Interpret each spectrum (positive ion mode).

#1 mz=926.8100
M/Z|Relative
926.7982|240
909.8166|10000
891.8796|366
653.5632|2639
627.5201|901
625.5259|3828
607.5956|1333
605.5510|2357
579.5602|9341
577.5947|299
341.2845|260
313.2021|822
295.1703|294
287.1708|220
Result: The ion is C59H108NO6+. Observed at 4165 s.

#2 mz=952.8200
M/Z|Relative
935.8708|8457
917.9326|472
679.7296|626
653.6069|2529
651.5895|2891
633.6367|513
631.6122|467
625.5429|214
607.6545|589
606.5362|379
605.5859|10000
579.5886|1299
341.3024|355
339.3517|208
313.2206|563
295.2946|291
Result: Tentative composition C61H110NO6+. This scan alone may not settle the call. (p = 0.51). Observed at 4167 s.
Fragment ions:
  605.5859 C43H75N+•
  631.6122 C46H79+
  653.6069 C44H79NO2+•
  679.7296 C46H95O2+

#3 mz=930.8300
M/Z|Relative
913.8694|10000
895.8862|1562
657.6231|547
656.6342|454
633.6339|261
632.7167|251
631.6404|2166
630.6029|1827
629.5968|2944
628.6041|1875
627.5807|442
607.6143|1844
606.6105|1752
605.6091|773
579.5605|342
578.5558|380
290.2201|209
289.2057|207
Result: Tentative composition C59H110NO6+. What was isolated is the M+2 isotope of that ion. Observed at 4170 s.

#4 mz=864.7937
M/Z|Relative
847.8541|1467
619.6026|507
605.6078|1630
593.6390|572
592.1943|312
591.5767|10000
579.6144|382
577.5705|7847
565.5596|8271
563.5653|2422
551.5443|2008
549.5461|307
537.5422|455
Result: Tentative composition C54H106NO6+. This scan alone may not settle the call. Observed at 4175 s.

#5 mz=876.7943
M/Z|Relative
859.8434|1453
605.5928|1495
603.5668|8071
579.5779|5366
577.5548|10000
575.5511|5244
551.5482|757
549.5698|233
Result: Tentative composition C55H106NO6+. Observed at 4178 s.

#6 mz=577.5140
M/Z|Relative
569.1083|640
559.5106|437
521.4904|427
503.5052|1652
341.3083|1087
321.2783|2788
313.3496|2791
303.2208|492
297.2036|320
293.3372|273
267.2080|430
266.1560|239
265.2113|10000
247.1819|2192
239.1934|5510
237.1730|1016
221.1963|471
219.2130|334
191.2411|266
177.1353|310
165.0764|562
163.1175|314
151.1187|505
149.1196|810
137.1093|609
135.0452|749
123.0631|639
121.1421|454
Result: Tentative composition C37H69O4+. This scan alone may not settle the call. Observed at 4181 s.

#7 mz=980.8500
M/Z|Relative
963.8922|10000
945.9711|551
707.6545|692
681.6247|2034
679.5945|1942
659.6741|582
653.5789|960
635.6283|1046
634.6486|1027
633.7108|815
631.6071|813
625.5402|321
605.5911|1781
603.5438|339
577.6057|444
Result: Tentative composition C63H112NO6+. What was isolated is the M+2 isotope of that ion. Observed at 4184 s.

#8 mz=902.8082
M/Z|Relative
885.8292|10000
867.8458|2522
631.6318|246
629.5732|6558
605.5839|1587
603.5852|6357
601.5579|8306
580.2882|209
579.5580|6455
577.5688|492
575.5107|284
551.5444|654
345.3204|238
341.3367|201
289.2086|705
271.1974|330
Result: The ion is C57H108NO6+. Observed at 4186 s.

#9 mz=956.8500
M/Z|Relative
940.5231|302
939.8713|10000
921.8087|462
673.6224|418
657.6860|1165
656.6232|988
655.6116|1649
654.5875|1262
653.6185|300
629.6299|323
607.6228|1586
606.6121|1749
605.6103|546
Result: Tentative composition C61H112NO6+. What was isolated is the M+2 isotope of that ion. Observed at 4187 s.

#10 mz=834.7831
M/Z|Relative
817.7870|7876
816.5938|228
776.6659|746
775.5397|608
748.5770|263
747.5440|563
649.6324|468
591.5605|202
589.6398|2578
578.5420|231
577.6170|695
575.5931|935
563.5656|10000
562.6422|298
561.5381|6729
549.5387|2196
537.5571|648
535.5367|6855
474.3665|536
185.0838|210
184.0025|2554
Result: Tentative composition C53H104NO5+. Observed at 4188 s.

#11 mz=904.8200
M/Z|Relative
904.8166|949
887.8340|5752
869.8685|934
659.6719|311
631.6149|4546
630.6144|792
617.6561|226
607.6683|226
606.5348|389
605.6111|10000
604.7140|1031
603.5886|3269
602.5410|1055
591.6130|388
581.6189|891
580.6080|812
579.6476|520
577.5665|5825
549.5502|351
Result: Tentative composition C57H108NO6+. What was isolated is the M+2 isotope of that ion. Observed at 4192 s.

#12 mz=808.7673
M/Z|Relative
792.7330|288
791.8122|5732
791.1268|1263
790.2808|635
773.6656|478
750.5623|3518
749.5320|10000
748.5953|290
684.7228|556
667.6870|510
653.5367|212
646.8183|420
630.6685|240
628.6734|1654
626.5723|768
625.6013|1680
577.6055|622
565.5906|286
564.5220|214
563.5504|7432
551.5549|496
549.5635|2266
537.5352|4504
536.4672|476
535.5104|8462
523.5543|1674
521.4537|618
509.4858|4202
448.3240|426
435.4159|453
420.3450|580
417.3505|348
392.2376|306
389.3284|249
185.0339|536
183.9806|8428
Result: Tentative composition C51H102NO5+. Some main peaks are unassigned, so the spectrum may be mixed. Observed at 4196 s.

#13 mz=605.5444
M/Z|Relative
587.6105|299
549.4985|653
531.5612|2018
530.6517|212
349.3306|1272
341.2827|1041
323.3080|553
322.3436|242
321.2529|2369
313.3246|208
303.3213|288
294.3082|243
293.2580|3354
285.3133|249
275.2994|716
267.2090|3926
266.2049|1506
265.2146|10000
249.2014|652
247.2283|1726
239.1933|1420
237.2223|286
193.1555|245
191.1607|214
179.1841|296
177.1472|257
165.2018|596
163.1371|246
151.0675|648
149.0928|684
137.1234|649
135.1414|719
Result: Tentative composition C39H73O4+. Observed at 4201 s.

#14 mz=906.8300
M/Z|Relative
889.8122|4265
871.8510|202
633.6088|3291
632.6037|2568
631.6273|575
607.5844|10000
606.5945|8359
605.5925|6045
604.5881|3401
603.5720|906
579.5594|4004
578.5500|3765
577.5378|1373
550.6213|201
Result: Tentative composition C57H110NO6+. What was isolated is the M+2 isotope of that ion. Observed at 4205 s.

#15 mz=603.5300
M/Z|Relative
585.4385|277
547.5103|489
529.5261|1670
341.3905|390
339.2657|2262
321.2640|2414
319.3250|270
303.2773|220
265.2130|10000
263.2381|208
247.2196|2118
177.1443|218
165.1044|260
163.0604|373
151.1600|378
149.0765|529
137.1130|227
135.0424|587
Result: Tentative composition C39H71O4+. This scan alone may not settle the call. (p = 0.78). Observed at 4208 s.
Fragment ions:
  135.0424 C8H7O2+
  265.2130 C17H29O2+

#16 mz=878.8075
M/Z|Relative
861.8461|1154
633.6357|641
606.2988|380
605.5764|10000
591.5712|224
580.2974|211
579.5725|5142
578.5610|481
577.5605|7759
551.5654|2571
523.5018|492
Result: Tentative composition C55H108NO6+. This scan alone may not settle the call. Observed at 4213 s.

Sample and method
Source: Homo sapiens
Acquired on: LTQ Orbitrap Velos
Study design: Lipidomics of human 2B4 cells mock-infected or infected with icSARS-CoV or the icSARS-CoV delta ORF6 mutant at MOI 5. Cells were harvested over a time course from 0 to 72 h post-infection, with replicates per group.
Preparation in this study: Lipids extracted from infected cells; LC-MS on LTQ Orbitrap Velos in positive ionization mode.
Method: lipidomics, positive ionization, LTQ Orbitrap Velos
Time: 24 h post-infection
Dose: MOI 5
Treatment: mock infection
Strain: 2B4
Material: cells
Project: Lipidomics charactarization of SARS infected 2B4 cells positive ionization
